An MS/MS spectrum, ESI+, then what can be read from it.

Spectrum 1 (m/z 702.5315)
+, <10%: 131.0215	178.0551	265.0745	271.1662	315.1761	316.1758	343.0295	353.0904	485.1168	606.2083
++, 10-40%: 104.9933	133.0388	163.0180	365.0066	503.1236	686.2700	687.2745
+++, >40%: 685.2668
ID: Ion formula probably C35H76NO12+. This scan alone may not settle the call. tR 398 s.

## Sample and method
Organism: Homo sapiens
Instrument: maXis
Preparation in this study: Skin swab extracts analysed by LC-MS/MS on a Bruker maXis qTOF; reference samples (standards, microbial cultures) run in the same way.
Material: skin swab
Data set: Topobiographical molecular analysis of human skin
